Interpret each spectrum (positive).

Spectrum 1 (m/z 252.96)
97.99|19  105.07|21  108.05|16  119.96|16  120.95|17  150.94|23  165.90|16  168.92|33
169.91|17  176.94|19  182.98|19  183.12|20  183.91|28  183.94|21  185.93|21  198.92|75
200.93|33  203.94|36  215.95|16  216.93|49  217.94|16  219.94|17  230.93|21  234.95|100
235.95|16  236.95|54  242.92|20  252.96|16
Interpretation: Reads as inorganic or metal-containing ion. Estimated probability 0.65. It comes off at 2.0 min.

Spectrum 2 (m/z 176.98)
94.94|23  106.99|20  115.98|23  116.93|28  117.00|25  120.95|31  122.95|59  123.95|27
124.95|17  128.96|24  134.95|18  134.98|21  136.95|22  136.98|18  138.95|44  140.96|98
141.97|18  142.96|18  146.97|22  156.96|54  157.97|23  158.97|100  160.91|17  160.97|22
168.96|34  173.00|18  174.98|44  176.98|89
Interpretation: Reads as inorganic or metal-containing ion. Estimated probability 0.65. It comes off at 2.0 min.

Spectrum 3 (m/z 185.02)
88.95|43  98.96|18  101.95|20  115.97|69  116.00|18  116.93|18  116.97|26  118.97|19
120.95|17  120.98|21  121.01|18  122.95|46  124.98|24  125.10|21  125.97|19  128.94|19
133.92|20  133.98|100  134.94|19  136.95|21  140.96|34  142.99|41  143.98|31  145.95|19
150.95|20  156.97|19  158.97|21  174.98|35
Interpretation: Reads as inorganic or metal-containing ion. Estimated probability 0.65. It comes off at 2.0 min.

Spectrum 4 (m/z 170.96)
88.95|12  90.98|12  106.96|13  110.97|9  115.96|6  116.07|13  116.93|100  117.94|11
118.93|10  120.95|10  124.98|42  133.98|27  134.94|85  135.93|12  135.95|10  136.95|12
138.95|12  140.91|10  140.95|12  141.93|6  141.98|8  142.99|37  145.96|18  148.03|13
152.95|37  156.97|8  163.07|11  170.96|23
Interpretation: Reads as inorganic or metal-containing ion. Estimated probability 0.80. It comes off at 2.0 min.

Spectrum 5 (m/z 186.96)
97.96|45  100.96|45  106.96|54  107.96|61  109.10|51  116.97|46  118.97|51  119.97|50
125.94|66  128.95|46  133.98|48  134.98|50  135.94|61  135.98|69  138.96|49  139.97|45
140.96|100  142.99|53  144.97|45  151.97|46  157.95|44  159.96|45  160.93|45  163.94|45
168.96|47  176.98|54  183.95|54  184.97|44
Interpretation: Reads as inorganic or metal-containing ion. Estimated probability 0.65. It comes off at 2.0 min.

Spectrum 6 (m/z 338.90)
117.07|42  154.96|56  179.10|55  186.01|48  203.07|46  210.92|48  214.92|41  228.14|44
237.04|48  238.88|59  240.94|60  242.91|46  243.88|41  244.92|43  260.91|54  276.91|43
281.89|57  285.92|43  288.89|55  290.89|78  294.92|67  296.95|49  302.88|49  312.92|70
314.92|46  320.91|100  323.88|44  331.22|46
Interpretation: Reads as inorganic or metal-containing ion. Estimated probability 0.65. It comes off at 2.0 min.

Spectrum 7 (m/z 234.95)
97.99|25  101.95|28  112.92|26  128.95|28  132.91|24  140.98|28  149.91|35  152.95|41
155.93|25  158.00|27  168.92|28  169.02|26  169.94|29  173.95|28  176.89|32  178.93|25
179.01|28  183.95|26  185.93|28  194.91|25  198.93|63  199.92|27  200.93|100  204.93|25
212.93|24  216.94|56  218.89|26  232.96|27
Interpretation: Reads as inorganic or metal-containing ion. Estimated probability 0.65. It comes off at 2.0 min.

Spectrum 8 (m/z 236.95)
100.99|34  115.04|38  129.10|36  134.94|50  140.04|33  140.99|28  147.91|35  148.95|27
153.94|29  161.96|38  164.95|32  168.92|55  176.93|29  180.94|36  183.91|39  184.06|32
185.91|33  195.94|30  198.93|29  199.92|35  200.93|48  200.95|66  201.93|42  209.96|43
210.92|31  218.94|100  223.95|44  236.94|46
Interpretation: Reads as inorganic or metal-containing ion. Estimated probability 0.65. It comes off at 2.1 min.

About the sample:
Organism: Homo sapiens
Instrument: maXis
Study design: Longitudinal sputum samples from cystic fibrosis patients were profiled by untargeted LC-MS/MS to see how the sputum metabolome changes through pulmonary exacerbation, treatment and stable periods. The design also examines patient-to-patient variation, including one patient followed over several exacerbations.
Sample metadata: method: Bruker maXis qTOF, positive mode, LC-MS/MS; clinical group: cystic fibrosis; material: sputum; extract: ethyl acetate then methanol
Study: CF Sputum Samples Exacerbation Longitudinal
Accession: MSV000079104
